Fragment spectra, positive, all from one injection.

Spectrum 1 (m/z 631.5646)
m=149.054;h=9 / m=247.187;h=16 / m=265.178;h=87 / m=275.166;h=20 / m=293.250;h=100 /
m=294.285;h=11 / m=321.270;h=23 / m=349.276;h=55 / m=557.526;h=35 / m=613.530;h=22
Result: Ion formula C41H75O4+; adduct and structure open. This scan alone may not settle the call. Retention 59.4 min.

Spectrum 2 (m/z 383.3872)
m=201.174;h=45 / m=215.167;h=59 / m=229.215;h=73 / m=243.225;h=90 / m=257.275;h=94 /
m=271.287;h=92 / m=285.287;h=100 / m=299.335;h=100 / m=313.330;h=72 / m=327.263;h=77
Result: Ion formula probably C25H51O2+. This scan alone may not settle the call. Some main peaks are unassigned, so the spectrum may be mixed. Retention 59.8 min.

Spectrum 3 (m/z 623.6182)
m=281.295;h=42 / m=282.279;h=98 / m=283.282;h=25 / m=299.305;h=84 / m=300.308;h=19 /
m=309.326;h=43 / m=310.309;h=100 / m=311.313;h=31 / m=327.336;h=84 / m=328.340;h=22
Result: Ion formula probably C38H79N4O2+. This scan alone may not settle the call. Confidence 0.71. Retention 60.4 min.
Candidates for C38H78N4O2 [M+H]+, with the chance of each: CCCCCCCCCCCCCCCC(=O)NCCNCCNCCNC(=O)CCCCCCCCCCCCCCC, p=27% | none of these, p=73%
Fragment ions: 281.295 C18H37N2+ | 282.279 C18H36NO+ | 299.305 C18H39N2O+ | 309.326 C20H41N2+ | 310.309 C20H40NO+ | 327.336 C20H43N2O+

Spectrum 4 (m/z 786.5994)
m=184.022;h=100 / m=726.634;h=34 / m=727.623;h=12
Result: Ion formula probably C44H85NO8P+. This scan alone may not settle the call. Retention 59.1 min.

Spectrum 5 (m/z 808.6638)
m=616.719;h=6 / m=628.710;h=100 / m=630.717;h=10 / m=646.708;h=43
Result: Ion formula probably C48H90NO8+. Some main peaks are unassigned, so the spectrum may be mixed. Retention 60.5 min.

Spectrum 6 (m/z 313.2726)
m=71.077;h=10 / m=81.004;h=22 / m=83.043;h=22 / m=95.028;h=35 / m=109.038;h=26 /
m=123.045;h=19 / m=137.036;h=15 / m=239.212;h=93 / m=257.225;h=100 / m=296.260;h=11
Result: Ion formula probably C19H37O3+. Retention 61.2 min.

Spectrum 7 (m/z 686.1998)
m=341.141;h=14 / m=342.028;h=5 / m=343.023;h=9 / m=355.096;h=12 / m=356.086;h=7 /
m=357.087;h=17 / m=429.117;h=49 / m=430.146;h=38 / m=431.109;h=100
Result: Likely siloxane background ion. This scan alone may not settle the call. Confidence 0.93. Retention 61.3 min.

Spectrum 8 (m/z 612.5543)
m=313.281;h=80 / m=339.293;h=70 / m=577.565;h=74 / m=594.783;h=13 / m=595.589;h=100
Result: Ion formula probably C37H74NO5+. Some main peaks are unassigned, so the spectrum may be mixed. Retention 61.3 min.

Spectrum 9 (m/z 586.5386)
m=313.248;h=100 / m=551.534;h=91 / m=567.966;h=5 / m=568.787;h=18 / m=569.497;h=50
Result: Ion formula probably C35H72NO5+. This scan alone may not settle the call. Some main peaks are unassigned, so the spectrum may be mixed. Retention 61.1 min.

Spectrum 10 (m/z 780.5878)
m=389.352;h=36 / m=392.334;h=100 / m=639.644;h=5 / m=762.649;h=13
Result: Ion formula C45H83NO7P+; adduct and structure open. This scan alone may not settle the call. Retention 60.5 min.

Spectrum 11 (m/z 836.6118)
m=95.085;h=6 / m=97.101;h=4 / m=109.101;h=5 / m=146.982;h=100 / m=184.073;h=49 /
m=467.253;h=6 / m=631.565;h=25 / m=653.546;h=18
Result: Likely formula C46H88NO8P ([M+Na]+, ion C46H88NNaO8P+). Likely class: Glycerophospholipids. This scan alone may not settle the call. Confidence 0.79. Retention 59.4 min.
Fragment ions: 95.085 C7H11+ | 97.101 C7H13+ | 109.101 C8H13+ | 146.982 C2H5NaO4P+ | 467.253 C23H41NaO6P+

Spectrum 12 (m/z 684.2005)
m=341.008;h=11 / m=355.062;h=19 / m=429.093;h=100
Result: Likely siloxane background ion. This scan alone may not settle the call. Confidence 0.93. Retention 61.3 min.

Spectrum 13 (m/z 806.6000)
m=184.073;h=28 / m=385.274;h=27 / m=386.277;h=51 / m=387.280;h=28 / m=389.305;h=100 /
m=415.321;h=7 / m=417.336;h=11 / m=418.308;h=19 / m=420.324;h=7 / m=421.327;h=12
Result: Ion formula probably C47H85NO7P+. Confidence 0.80. Retention 60.7 min.
Fragment ions: 184.073 C5H15NO4P+ | 385.274 C25H37O3+ | 389.305 C25H41O3+ | 415.321 C27H43O3+ | 417.336 C27H45O3+ | 418.308 C22H45NO4P+ | 420.324 C22H47NO4P+

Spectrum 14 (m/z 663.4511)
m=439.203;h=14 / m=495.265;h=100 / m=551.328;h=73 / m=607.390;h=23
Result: Likely Tris(2,4-di-tert-butylphenyl)phosphate, CC(C)(C)c1ccc(OP(=O)(Oc2ccc(C(C)(C)C)cc2C(C)(C)C)Oc2ccc(C(C)(C)C)cc2C(C)(C)C)c(C(C)(C)C)c1 or a close isomer (C42H63O4P, [M+H]+). Likely class: Organic phosphoric acids and derivatives. Confidence 0.75. Retention 60.9 min.
Candidates for C42H63O4P [M+H]+, with the chance of each: Tris(2,4-di-tert-butylphenyl)phosphate, CC(C)(C)c1ccc(OP(=O)(Oc2ccc(C(C)(C)C)cc2C(C)(C)C)Oc2ccc(C(C)(C)C)cc2C(C)(C)C)c(C(C)(C)C)c1, p=40% | tris(3,5-ditert-butylphenyl) phosphate, CC(C)(C)c1cc(OP(=O)(Oc2cc(C(C)(C)C)cc(C(C)(C)C)c2)Oc2cc(C(C)(C)C)cc(C(C)(C)C)c2)cc(C(C)(C)C)c1, p=4% | none of these, p=56%
Fragment ions: 439.203 C26H32O4P+ | 495.265 C30H40O4P+ | 551.328 C34H48O4P+ | 607.390 C38H56O4P+ (C4H8 lost)

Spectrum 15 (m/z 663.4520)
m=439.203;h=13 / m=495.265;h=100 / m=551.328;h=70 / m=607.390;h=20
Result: Likely Tris(2,4-di-tert-butylphenyl)phosphate, CC(C)(C)c1ccc(OP(=O)(Oc2ccc(C(C)(C)C)cc2C(C)(C)C)Oc2ccc(C(C)(C)C)cc2C(C)(C)C)c(C(C)(C)C)c1 or a close isomer (C42H63O4P, [M+H]+). Likely class: Organic phosphoric acids and derivatives. Confidence 0.75. Retention 59.8 min.
Candidates for C42H63O4P [M+H]+, with the chance of each: Tris(2,4-di-tert-butylphenyl)phosphate, CC(C)(C)c1ccc(OP(=O)(Oc2ccc(C(C)(C)C)cc2C(C)(C)C)Oc2ccc(C(C)(C)C)cc2C(C)(C)C)c(C(C)(C)C)c1, p=40% | tris(3,5-ditert-butylphenyl) phosphate, CC(C)(C)c1cc(OP(=O)(Oc2cc(C(C)(C)C)cc(C(C)(C)C)c2)Oc2cc(C(C)(C)C)cc(C(C)(C)C)c2)cc(C(C)(C)C)c1, p=4% | none of these, p=56%
Fragment ions: 439.203 C26H32O4P+ | 495.265 C30H40O4P+ | 551.328 C34H48O4P+ | 607.390 C38H56O4P+ (C4H8 lost)

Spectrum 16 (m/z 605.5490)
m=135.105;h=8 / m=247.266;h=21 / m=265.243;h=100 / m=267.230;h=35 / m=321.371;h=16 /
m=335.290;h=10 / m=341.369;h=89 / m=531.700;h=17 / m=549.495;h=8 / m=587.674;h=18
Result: Ion formula probably C39H73O4+. Retention 60.0 min.

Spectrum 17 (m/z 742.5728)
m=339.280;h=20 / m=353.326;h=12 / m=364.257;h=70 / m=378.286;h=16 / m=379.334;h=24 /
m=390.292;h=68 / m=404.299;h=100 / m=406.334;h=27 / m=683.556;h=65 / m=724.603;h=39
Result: Ion formula probably C42H81NO7P+. This scan alone may not settle the call. Retention 59.9 min.

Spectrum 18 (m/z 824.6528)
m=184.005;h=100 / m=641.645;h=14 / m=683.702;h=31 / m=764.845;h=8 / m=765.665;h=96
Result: Ion formula probably C48H91NO7P+. This scan alone may not settle the call. Some main peaks are unassigned, so the spectrum may be mixed. Retention 61.2 min.

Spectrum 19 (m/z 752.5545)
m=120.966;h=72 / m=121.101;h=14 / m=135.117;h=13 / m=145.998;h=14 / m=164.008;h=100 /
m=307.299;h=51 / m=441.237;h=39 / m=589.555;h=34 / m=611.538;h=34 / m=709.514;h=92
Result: Likely the lipid PE O-36:2 (C41H80NO7P, [M+Na]+). This ion alone may not settle the call. Confidence 0.86. Retention 61.0 min.
Fragment ions: 121.101 C9H13+ | 135.117 C10H15+ | 145.998 C2H6NNaO3P+ | 164.008 C2H8NNaO4P+ | 307.299 C21H39O+ | 441.237 C21H39NaO6P+ | 589.555 C39H73O3+ | 611.538 C39H72NaO3+ | 709.514 C39H75NaO7P+ (C2H5N lost)

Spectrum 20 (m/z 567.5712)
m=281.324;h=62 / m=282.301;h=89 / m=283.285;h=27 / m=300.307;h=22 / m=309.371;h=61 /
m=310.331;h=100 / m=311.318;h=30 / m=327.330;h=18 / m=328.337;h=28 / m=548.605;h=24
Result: Ion formula probably C36H73N2O2+. What was isolated is the M+2 isotope of that ion. Retention 60.4 min.

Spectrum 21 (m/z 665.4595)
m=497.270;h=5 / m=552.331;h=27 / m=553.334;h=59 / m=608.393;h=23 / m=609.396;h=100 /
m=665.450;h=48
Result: Mass differences fit C4H8 to 609.396. Candidate ion formulas, none certain: C38H65O9+ (63% of fragment height). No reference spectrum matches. Retention 60.3 min.

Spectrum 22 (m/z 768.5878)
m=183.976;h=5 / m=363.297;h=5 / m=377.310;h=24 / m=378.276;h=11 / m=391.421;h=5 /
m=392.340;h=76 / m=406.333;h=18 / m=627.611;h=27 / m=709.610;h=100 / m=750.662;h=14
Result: Ion formula probably C44H83NO7P+. Retention 61.2 min.

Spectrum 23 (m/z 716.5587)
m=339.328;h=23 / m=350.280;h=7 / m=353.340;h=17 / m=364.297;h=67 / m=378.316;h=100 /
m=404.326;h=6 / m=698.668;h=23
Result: Likely formula C40H78NO7P ([M+H]+, ion C40H79NO7P+). This scan alone may not settle the call. Confidence 0.93. Retention 59.2 min.
Fragment ions: 350.280 C18H41NO3P+ | 353.340 C23H45O2+ | 364.297 C19H43NO3P+ | 378.316 C27H40N+

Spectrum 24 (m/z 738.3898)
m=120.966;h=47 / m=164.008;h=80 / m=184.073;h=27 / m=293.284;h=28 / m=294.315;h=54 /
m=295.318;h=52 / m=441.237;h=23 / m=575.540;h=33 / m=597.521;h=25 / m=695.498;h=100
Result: No formula scored well. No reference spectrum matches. Retention 59.6 min.

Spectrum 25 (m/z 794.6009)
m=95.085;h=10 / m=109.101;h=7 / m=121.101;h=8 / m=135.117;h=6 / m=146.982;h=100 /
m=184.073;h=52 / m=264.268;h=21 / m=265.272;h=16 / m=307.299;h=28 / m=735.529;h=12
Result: A weak lead: PC O-36:2, C44H86NO7P, [M+Na]+. Confidence 0.64. Retention 61.3 min.
Fragment ions: 95.085 C7H11+ | 109.101 C8H13+ | 121.101 C9H13+ | 135.117 C10H15+ | 146.982 C2H5NaO4P+ | 264.268 C18H34N+ | 307.299 C21H39O+ | 735.529 C41H77NaO7P+ (C3H9N lost)

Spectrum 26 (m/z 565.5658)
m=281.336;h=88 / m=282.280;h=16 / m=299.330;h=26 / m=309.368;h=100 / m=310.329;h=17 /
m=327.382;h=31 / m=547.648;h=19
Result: Ion formula C36H73N2O2+; adduct and structure open. This scan alone may not settle the call. Some main peaks are unassigned, so the spectrum may be mixed. Retention 60.3 min.

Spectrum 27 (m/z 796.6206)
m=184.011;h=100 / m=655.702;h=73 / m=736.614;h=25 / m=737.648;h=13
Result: Ion formula probably C46H87NO7P+. Retention 59.1 min.

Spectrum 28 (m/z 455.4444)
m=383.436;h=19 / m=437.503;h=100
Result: Ion formula probably C29H59O3+. This scan alone may not settle the call. Some main peaks are unassigned, so the spectrum may be mixed. Retention 59.8 min.

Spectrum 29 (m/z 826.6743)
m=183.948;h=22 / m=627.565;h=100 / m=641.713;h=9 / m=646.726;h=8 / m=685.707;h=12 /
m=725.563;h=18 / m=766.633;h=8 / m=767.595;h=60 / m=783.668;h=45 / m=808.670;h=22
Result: Ion formula probably C48H92NO9+. Retention 60.5 min.

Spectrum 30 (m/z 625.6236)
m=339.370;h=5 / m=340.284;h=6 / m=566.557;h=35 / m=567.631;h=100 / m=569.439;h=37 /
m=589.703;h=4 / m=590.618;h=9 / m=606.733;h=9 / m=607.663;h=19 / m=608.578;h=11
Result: Likely inorganic or metal-containing ion. This scan alone may not settle the call. Confidence 0.77. Retention 60.5 min.

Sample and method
Organism or sample type: Homo sapiens
MS platform: LTQ Orbitrap Velos
Preparation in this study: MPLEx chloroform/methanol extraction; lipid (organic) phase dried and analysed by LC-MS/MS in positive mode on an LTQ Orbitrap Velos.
Sample: treatment: MERS-CoV delta4b mutant infection; material: Calu-3 2B4 cells; method: lipidomics, positive mode; time: 7 hours
Project: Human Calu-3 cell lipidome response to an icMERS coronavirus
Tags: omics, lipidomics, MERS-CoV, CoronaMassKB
